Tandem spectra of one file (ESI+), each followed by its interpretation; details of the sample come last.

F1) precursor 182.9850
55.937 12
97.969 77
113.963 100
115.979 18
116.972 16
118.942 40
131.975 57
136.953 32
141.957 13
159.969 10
Reads as inorganic or metal-containing ion. Retention time: 13.4 min.

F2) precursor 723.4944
148.998 100 C2H7NaO4P+
573.491 13 C37H65O4+
575.504 22
595.472 55
596.477 27
597.486 47
598.491 18
599.502 17 C37H68NaO4+
721.481 36
723.491 55 precursor
[M+Na]+ of C39H73O8P; a weak lead is 1-palmitoyl-2-linoleoyl-glycero-3-phosphoethanol, CCCCCC=CCC=CCCCCCCCC(=O)OC(COC(=O)CCCCCCCCCCCCCCC)COP(=O)(O)OCC or something close to it. Another ion of the same compound would help confirm this. Retention time: 12.4 min.

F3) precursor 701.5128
148.998 11
183.041 13 C5H12O5P+
239.239 11
263.237 9 C18H31O+
313.274 14 C19H37O3+
573.488 41 C37H65O4+
574.494 18
575.504 100 C37H67O4+
576.508 32
577.509 11
[M+H]+ of C39H73O8P; a weak lead is 1-palmitoyl-2-linoleoyl-glycero-3-phosphoethanol, CCCCCC=CCC=CCCCCCCCC(=O)OC(COC(=O)CCCCCCCCCCCCCCC)COP(=O)(O)OCC or something close to it. Retention time: 12.5 min.
Ranked candidates for C39H73O8P [M+H]+: 1-palmitoyl-2-linoleoyl-glycero-3-phosphoethanol, CCCCCC=CCC=CCCCCCCCC(=O)OC(COC(=O)CCCCCCCCCCCCCCC)COP(=O)(O)OCC (0.54); CCCCCC=CCC=CCCCCCCCC(=O)OCC(COP(=O)(O)OCC)OC(=O)CCCCCCCCCCCCCCC (0.13); CCCCCC=CCC=CCCCCCCCC(=O)OC(COC(=O)C(C)CCCCCCCCCCCCC)COP(=O)(O)OCC (0.03); none of these (0.30)

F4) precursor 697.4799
148.997 100 C2H7NaO4P+
383.315 27
549.489 46 C35H65O4+
550.491 18
571.470 48 C35H64NaO4+
572.473 24
573.492 70
574.489 28
575.504 25 C35H68NaO4+
697.479 60 precursor
Ion C37H71NaO8P+, likely [M+Na]+ of C37H71O8P; structure open. Likely class: Glycerophospholipids. Retention time: 12.3 min.
Ranked candidates for C37H71O8P [M+Na]+: CCCCCCC=CCCCCCCCC(=O)OC(COC(=O)CCCCCCCCCCCCCCC)COP(=O)(O)OCC (0.30); CCCCCCCCC=CCCCCCCCC(=O)OC(COC(=O)CCCCCCCCCCCCC)COP(=O)(O)OCC (0.05); CCCCC=CCCCCCCCC(=O)OC(COC(=O)CCCCCCCCCCCCCCCCC)COP(=O)(O)OCC (0.03); none of these (0.62)

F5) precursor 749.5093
148.997 100 C2H7NaO4P+
601.524 24
621.484 28
622.490 11
623.501 52
624.506 17
746.482 20
746.601 13
747.493 33
749.510 61 precursor
Ion C41H75NaO8P+, likely [M+Na]+ of C41H75O8P; structure open. Retention time: 13.0 min.
Ranked candidates for C41H75O8P [M+Na]+: CCCCCC=CCC=CCCCCCCCC(=O)OC(COC(=O)CCCCCCCC=CCCCCCCCC)COP(=O)(O)OCC (0.30); CCC=CCC=CCC=CCCCCCCCCCC(=O)OC(COC(=O)CCCCCCCCCCCCCCC)COP(=O)(O)OCC (0.08); CCCC=CCC=CCCCCCCCC(=O)OC(COC(=O)CCCCCCCCCC=CCCCCCCCC)COP(=O)(O)OCC (0.04); none of these (0.58)

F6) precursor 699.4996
135.117 8 C10H15+
183.042 7 C5H12O5P+
239.237 6 C16H31O+
261.227 6
313.277 13
317.247 6 C21H33O2+
335.253 5
573.491 100 C37H65O4+
574.492 49
575.497 6
[M+H]+ of C39H71O8P; a weak lead is CCC=CCC=CCC=CCCCCCCCC(=O)OC(COC(=O)CCCCCCCCCCCCCCC)COP(=O)(O)OCC or something close to it. Retention time: 12.0 min.
Ranked candidates for C39H71O8P [M+H]+: CCC=CCC=CCC=CCCCCCCCC(=O)OC(COC(=O)CCCCCCCCCCCCCCC)COP(=O)(O)OCC (0.67); CCC=CCC=CCC=CCCCCCCCC(=O)OCC(COP(=O)(O)OCC)OC(=O)CCCCCCCCCCCCCCC (in silico) (0.04); none of these (0.29)

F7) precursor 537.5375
281.296 17 C18H37N2+
282.281 100 C18H36NO+
283.283 20
299.307 22 C18H39N2O+
300.311 7
535.327 4
537.536 4 precursor
[M+H]+ of C34H68N2O2; a weak lead is N-[2-(hexadecanoylamino)ethyl]hexadecanamide, CCCCCCCCCCCCCCCC(=O)NCCNC(=O)CCCCCCCCCCCCCCC or something close to it. Retention time: 12.0 min.
Ranked candidates for C34H68N2O2 [M+H]+: N-[2-(hexadecanoylamino)ethyl]hexadecanamide, CCCCCCCCCCCCCCCC(=O)NCCNC(=O)CCCCCCCCCCCCCCC (0.68); none of these (0.32)

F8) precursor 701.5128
109.101 10 C8H13+
183.044 10 C12H7O2+
239.239 12
313.275 15 C19H37O3+
573.486 31 C37H65O4+
574.493 10
575.504 100 C37H67O4+
576.507 38
577.518 15 C37H69O4+
698.464 9
[M+H]+ of C39H73O8P; a weak lead is 1-palmitoyl-2-linoleoyl-glycero-3-phosphoethanol, CCCCCC=CCC=CCCCCCCCC(=O)OC(COC(=O)CCCCCCCCCCCCCCC)COP(=O)(O)OCC or something close to it. Retention time: 12.9 min.
Ranked candidates for C39H73O8P [M+H]+: 1-palmitoyl-2-linoleoyl-glycero-3-phosphoethanol, CCCCCC=CCC=CCCCCCCCC(=O)OC(COC(=O)CCCCCCCCCCCCCCC)COP(=O)(O)OCC (0.55); CCCCCC=CCC=CCCCCCCCC(=O)OCC(COP(=O)(O)OCC)OC(=O)CCCCCCCCCCCCCCC (0.13); CCCCCC=CCC=CCCCCCCCC(=O)OC(COC(=O)C(C)CCCCCCCCCCCCC)COP(=O)(O)OCC (0.03); none of these (0.29)

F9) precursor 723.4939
148.997 100 C2H7NaO4P+
167.008 9 C2H9NaO5P+
575.504 26
576.508 12
595.471 22
596.474 9
597.485 49
598.489 20
721.480 23
723.494 67 precursor
[M+Na]+ of C39H73O8P; a weak lead is CCCCCC=CCC=CCCCCCCCC(=O)OCC(COP(=O)(O)OCC)OC(=O)CCCCCCCCCCCCCCC or something close to it. Retention time: 13.1 min.
Ranked candidates for C39H73O8P [M+Na]+: 1-palmitoyl-2-linoleoyl-glycero-3-phosphoethanol, CCCCCC=CCC=CCCCCCCCC(=O)OC(COC(=O)CCCCCCCCCCCCCCC)COP(=O)(O)OCC (0.30); CCCCCC=CCC=CCCCCCCCC(=O)OCC(COP(=O)(O)OCC)OC(=O)CCCCCCCCCCCCCCC (0.20); CCCCCC=CCC=CCCCCCCCC(=O)OC(COC(=O)C(C)CCCCCCCCCCCCC)COP(=O)(O)OCC (0.04); none of these (0.46)

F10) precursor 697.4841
148.998 40 C2H7NaO4P+
183.043 16
313.276 15
549.487 13
573.488 58 C35H66NaO4+
574.488 16
575.504 100 C35H68NaO4+
576.509 23
631.490 13
697.483 39 precursor
Ion C37H71NaO8P+, likely [M+Na]+ of C37H71O8P; structure open. Likely class: Glycerophospholipids. Retention time: 12.6 min.
Ranked candidates for C37H71O8P [M+Na]+: CCCCCCC=CCCCCCCCC(=O)OC(COC(=O)CCCCCCCCCCCCCCC)COP(=O)(O)OCC (0.30); CCCCCCCCC=CCCCCCCCC(=O)OC(COC(=O)CCCCCCCCCCCCC)COP(=O)(O)OCC (0.05); CCCCC=CCCCCCCCC(=O)OC(COC(=O)CCCCCCCCCCCCCCCCC)COP(=O)(O)OCC (0.03); none of these (0.62)

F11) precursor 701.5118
183.040 9
239.236 6 C16H31O+
263.237 6 C18H31O+
313.273 12 C19H37O3+
337.273 5 C21H37O3+
573.488 28 C37H65O4+
574.490 13
575.504 100 C37H67O4+
576.508 41
577.509 6
[M+H]+ of C39H73O8P; a weak lead is 1-palmitoyl-2-linoleoyl-glycero-3-phosphoethanol, CCCCCC=CCC=CCCCCCCCC(=O)OC(COC(=O)CCCCCCCCCCCCCCC)COP(=O)(O)OCC or something close to it. Retention time: 13.1 min.
Ranked candidates for C39H73O8P [M+H]+: 1-palmitoyl-2-linoleoyl-glycero-3-phosphoethanol, CCCCCC=CCC=CCCCCCCCC(=O)OC(COC(=O)CCCCCCCCCCCCCCC)COP(=O)(O)OCC (0.55); CCCCCC=CCC=CCCCCCCCC(=O)OCC(COP(=O)(O)OCC)OC(=O)CCCCCCCCCCCCCCC (0.13); CCCCCC=CCC=CCCCCCCCC(=O)OC(COC(=O)C(C)CCCCCCCCCCCCC)COP(=O)(O)OCC (0.03); none of these (0.29)

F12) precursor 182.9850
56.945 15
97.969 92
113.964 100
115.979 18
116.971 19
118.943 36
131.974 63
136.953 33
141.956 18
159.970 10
Reads as inorganic or metal-containing ion. Retention time: 13.4 min.

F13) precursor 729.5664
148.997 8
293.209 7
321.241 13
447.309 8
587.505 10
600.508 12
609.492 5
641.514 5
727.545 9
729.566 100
No formula scored well. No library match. Retention time: 12.3 min.

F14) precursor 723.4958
148.998 100 C2H7NaO4P+
573.492 15
575.506 18 C37H67O4+
576.507 11
595.472 47
596.477 16
597.487 49
598.489 16
721.480 34
723.495 67 precursor
Tentative composition C39H73NaO8P+. Another ion of the same compound would help confirm this. Retention time: 12.5 min.

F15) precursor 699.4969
121.103 5
135.117 5 C10H15+
183.041 8 C5H12O5P+
239.239 6
261.218 7
313.276 8
335.266 5
573.489 100 C37H65O4+
574.492 40
575.497 12
[M+H]+ of C39H71O8P; a weak lead is CCC=CCC=CCC=CCCCCCCCC(=O)OC(COC(=O)CCCCCCCCCCCCCCC)COP(=O)(O)OCC or something close to it. Retention time: 12.0 min.
Ranked candidates for C39H71O8P [M+H]+: CCC=CCC=CCC=CCCCCCCCC(=O)OC(COC(=O)CCCCCCCCCCCCCCC)COP(=O)(O)OCC (0.68); CCC=CCC=CCC=CCCCCCCCC(=O)OCC(COP(=O)(O)OCC)OC(=O)CCCCCCCCCCCCCCC (in silico) (0.04); none of these (0.28)

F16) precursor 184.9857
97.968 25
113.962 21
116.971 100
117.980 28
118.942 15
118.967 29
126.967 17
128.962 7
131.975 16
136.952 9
Reads as inorganic or metal-containing ion. Retention time: 13.3 min.

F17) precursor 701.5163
183.043 16
239.239 13
313.276 18
549.488 11 C35H65O4+
573.490 38 C37H65O4+
574.490 8
575.506 100 C37H67O4+
576.509 43
577.507 11
698.463 11
[M+H]+ of C39H73O8P; a weak lead is 1-palmitoyl-2-linoleoyl-glycero-3-phosphoethanol, CCCCCC=CCC=CCCCCCCCC(=O)OC(COC(=O)CCCCCCCCCCCCCCC)COP(=O)(O)OCC or something close to it. Likely class: Glycerophospholipids. Retention time: 12.8 min.
Ranked candidates for C39H73O8P [M+H]+: 1-palmitoyl-2-linoleoyl-glycero-3-phosphoethanol, CCCCCC=CCC=CCCCCCCCC(=O)OC(COC(=O)CCCCCCCCCCCCCCC)COP(=O)(O)OCC (0.54); CCCCCC=CCC=CCCCCCCCC(=O)OCC(COP(=O)(O)OCC)OC(=O)CCCCCCCCCCCCCCC (0.13); CCCCCC=CCC=CCCCCCCCC(=O)OC(COC(=O)C(C)CCCCCCCCCCCCC)COP(=O)(O)OCC (0.03); none of these (0.30)

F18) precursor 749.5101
148.997 100 C2H7NaO4P+
575.503 22
601.522 13 C39H69O4+
621.486 26
622.490 18
623.500 31
624.510 11
746.483 15
747.492 45
749.505 37 precursor
Ion C41H75NaO8P+, likely [M+Na]+ of C41H75O8P; structure open. Retention time: 12.7 min.
Ranked candidates for C41H75O8P [M+Na]+: CCCCCC=CCC=CCCCCCCCC(=O)OC(COC(=O)CCCCCCCC=CCCCCCCCC)COP(=O)(O)OCC (0.30); CCC=CCC=CCC=CCCCCCCCCCC(=O)OC(COC(=O)CCCCCCCCCCCCCCC)COP(=O)(O)OCC (0.08); CCCC=CCC=CCCCCCCCC(=O)OC(COC(=O)CCCCCCCCCC=CCCCCCCCC)COP(=O)(O)OCC (0.04); none of these (0.58)

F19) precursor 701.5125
109.102 8 C8H13+
183.044 15 C12H7O2+
239.238 8 C16H31O+
313.277 14
572.472 8
573.489 35 C37H65O4+
574.493 17
575.507 100 C37H67O4+
576.509 49
698.457 10
[M+H]+ of C39H73O8P; a weak lead is 1-palmitoyl-2-linoleoyl-glycero-3-phosphoethanol, CCCCCC=CCC=CCCCCCCCC(=O)OC(COC(=O)CCCCCCCCCCCCCCC)COP(=O)(O)OCC or something close to it. Retention time: 12.6 min.
Ranked candidates for C39H73O8P [M+H]+: 1-palmitoyl-2-linoleoyl-glycero-3-phosphoethanol, CCCCCC=CCC=CCCCCCCCC(=O)OC(COC(=O)CCCCCCCCCCCCCCC)COP(=O)(O)OCC (0.54); CCCCCC=CCC=CCCCCCCCC(=O)OCC(COP(=O)(O)OCC)OC(=O)CCCCCCCCCCCCCCC (0.13); CCCCCC=CCC=CCCCCCCCC(=O)OC(COC(=O)C(C)CCCCCCCCCCCCC)COP(=O)(O)OCC (0.03); none of these (0.30)

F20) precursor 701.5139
109.103 7
183.044 8 C12H7O2+
263.236 7 C18H31O+
313.274 10 C19H37O3+
573.489 26 C37H65O4+
574.492 8
575.503 100 C37H67O4+
576.507 43
577.510 8
698.478 7
[M+H]+ of C39H73O8P; a weak lead is 1-palmitoyl-2-linoleoyl-glycero-3-phosphoethanol, CCCCCC=CCC=CCCCCCCCC(=O)OC(COC(=O)CCCCCCCCCCCCCCC)COP(=O)(O)OCC or something close to it. Retention time: 12.6 min.
Ranked candidates for C39H73O8P [M+H]+: 1-palmitoyl-2-linoleoyl-glycero-3-phosphoethanol, CCCCCC=CCC=CCCCCCCCC(=O)OC(COC(=O)CCCCCCCCCCCCCCC)COP(=O)(O)OCC (0.54); CCCCCC=CCC=CCCCCCCCC(=O)OCC(COP(=O)(O)OCC)OC(=O)CCCCCCCCCCCCCCC (0.13); CCCCCC=CCC=CCCCCCCCC(=O)OC(COC(=O)C(C)CCCCCCCCCCCCC)COP(=O)(O)OCC (0.03); none of these (0.30)

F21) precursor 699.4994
135.118 4 C10H15+
183.040 11
239.239 11
261.222 7 C18H29O+
293.210 4 C18H29O3+
313.275 13 C19H37O3+
321.239 6
573.489 100 C37H65O4+
574.489 44
575.496 9
[M+H]+ of C39H71O8P; a weak lead is CCC=CCC=CCC=CCCCCCCCC(=O)OC(COC(=O)CCCCCCCCCCCCCCC)COP(=O)(O)OCC or something close to it. Retention time: 12.2 min.
Ranked candidates for C39H71O8P [M+H]+: CCC=CCC=CCC=CCCCCCCCC(=O)OC(COC(=O)CCCCCCCCCCCCCCC)COP(=O)(O)OCC (0.67); CCC=CCC=CCC=CCCCCCCCC(=O)OCC(COP(=O)(O)OCC)OC(=O)CCCCCCCCCCCCCCC (in silico) (0.04); none of these (0.29)

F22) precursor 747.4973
148.998 99 C2H7NaO4P+
465.239 13
573.490 12 C37H65O4+
599.506 35 C39H67O4+
600.509 21
621.487 84
622.491 38
744.468 15
745.473 10
747.496 100 precursor
[M+Na]+ of C41H73O8P; a weak lead is CCCCCC=CCC=CCCCCCCCC(=O)OCC(COP(=O)(O)OCC)OC(=O)CCCCCCCC=CCC=CCCCCC or something close to it. Retention time: 12.0 min.
Ranked candidates for C41H73O8P [M+Na]+: CCCCCC=CCC=CCCCCCCCC(=O)OCC(COP(=O)(O)OCC)OC(=O)CCCCCCCC=CCC=CCCCCC (0.51); CCCC=CCC=CCCCCCCCC(=O)OCC(COP(=O)(O)OCC)OC(=O)CCCCCCCCCC=CCC=CCCCCC (0.07); CCCCC=CCC=CCCCCCCCC(=O)OCC(COP(=O)(O)OCC)OC(=O)CCCCCCCC=CCC=CCCCCCC (0.03); none of these (0.39)

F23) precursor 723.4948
148.998 100 C2H7NaO4P+
467.253 10 C23H41NaO6P+
575.504 27
576.506 9
595.471 25
596.472 10
597.486 51
598.489 21
721.479 22
723.494 71 precursor
[M+Na]+ of C39H73O8P; a weak lead is CCCCCC=CCC=CCCCCCCCC(=O)OCC(COP(=O)(O)OCC)OC(=O)CCCCCCCCCCCCCCC or something close to it. Retention time: 12.7 min.
Ranked candidates for C39H73O8P [M+Na]+: 1-palmitoyl-2-linoleoyl-glycero-3-phosphoethanol, CCCCCC=CCC=CCCCCCCCC(=O)OC(COC(=O)CCCCCCCCCCCCCCC)COP(=O)(O)OCC (0.30); CCCCCC=CCC=CCCCCCCCC(=O)OCC(COP(=O)(O)OCC)OC(=O)CCCCCCCCCCCCCCC (0.20); CCCCCC=CCC=CCCCCCCCC(=O)OC(COC(=O)C(C)CCCCCCCCCCCCC)COP(=O)(O)OCC (0.04); none of these (0.46)

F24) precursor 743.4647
148.998 24 C2H7NaO4P+
263.239 10
306.279 8
465.238 10
599.504 100
600.509 52
601.515 18
617.454 11
621.486 9 C39H66NaO4+
743.464 41 precursor
Ion C41H69NaO8P+, likely [M+Na]+ of C41H69O8P; structure open. A better scan would help confirm this. Retention time: 13.1 min.
Ranked candidates for C41H69O8P [M+Na]+: CCC=CCC=CCC=CCCCCCCCC(=O)OCC(COP(=O)(O)OCC)OC(=O)CCCCCCCC=CCC=CCC=CCC (0.46); CCC=CCC=CCC=CCCCCCCCCCC(=O)OC(COC(=O)CCCCCC=CCC=CCC=CCC)COP(=O)(O)OCC (0.10); none of these (0.44)

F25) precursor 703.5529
293.210 5
321.242 13
383.319 4
447.310 8 C25H44NaO5+
574.493 11
575.494 4
587.468 3 C35H64NaO5+
615.501 6 C39H67O5+ loss of C2H9NaO2
701.536 5
703.552 100 precursor
Tentative composition C41H76NaO7+. Retention time: 12.2 min.

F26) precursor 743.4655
148.998 100 C2H7NaO4P+
465.238 17
595.473 24
596.476 11
599.506 12 C39H67O4+
617.456 58
618.461 25
619.463 8
621.486 15 C39H66NaO4+
743.464 85 precursor
[M+Na]+ of C41H69O8P; a weak lead is CCC=CCC=CCC=CCCCCCCCC(=O)OCC(COP(=O)(O)OCC)OC(=O)CCCCCCCC=CCC=CCC=CCC or something close to it. Retention time: 12.2 min.
Ranked candidates for C41H69O8P [M+Na]+: CCC=CCC=CCC=CCCCCCCCC(=O)OCC(COP(=O)(O)OCC)OC(=O)CCCCCCCC=CCC=CCC=CCC (0.52); CCC=CCC=CCC=CCCCCCCCCCC(=O)OC(COC(=O)CCCCCC=CCC=CCC=CCC)COP(=O)(O)OCC (0.11); none of these (0.37)

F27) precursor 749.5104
148.998 100 C2H7NaO4P+
575.504 20
601.517 18
621.487 38
622.488 16
623.501 43
624.505 17
746.479 16
747.493 54
749.509 54 precursor
Ion C41H75NaO8P+, likely [M+Na]+ of C41H75O8P; structure open. Retention time: 12.7 min.
Ranked candidates for C41H75O8P [M+Na]+: CCCCCC=CCC=CCCCCCCCC(=O)OC(COC(=O)CCCCCCCC=CCCCCCCCC)COP(=O)(O)OCC (0.30); CCC=CCC=CCC=CCCCCCCCCCC(=O)OC(COC(=O)CCCCCCCCCCCCCCC)COP(=O)(O)OCC (0.08); CCCC=CCC=CCCCCCCCC(=O)OC(COC(=O)CCCCCCCCCC=CCCCCCCCC)COP(=O)(O)OCC (0.04); none of these (0.58)

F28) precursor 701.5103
183.042 11 C5H12O5P+
263.235 8
313.275 8 C19H37O3+
550.487 6
573.488 25 C37H65O4+
574.487 10
575.503 100 C37H67O4+
576.510 36 C37H68O4+•
577.508 8
698.468 9
[M+H]+ of C39H73O8P; a weak lead is 1-palmitoyl-2-linoleoyl-glycero-3-phosphoethanol, CCCCCC=CCC=CCCCCCCCC(=O)OC(COC(=O)CCCCCCCCCCCCCCC)COP(=O)(O)OCC or something close to it. Retention time: 12.7 min.
Ranked candidates for C39H73O8P [M+H]+: 1-palmitoyl-2-linoleoyl-glycero-3-phosphoethanol, CCCCCC=CCC=CCCCCCCCC(=O)OC(COC(=O)CCCCCCCCCCCCCCC)COP(=O)(O)OCC (0.54); CCCCCC=CCC=CCCCCCCCC(=O)OCC(COP(=O)(O)OCC)OC(=O)CCCCCCCCCCCCCCC (0.13); CCCCCC=CCC=CCCCCCCCC(=O)OC(COC(=O)C(C)CCCCCCCCCCCCC)COP(=O)(O)OCC (0.03); none of these (0.30)

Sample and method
Source given for the study: food metagenome
MS platform: maXis
Preparation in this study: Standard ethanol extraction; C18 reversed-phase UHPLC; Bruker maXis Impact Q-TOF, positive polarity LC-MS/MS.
This injection: extract: ethanol; treatment: cooked; method: C18 RP-UHPLC, positive mode, maXis Impact
Title: GFOP - Food - Plate12 fruit vegetable
MassIVE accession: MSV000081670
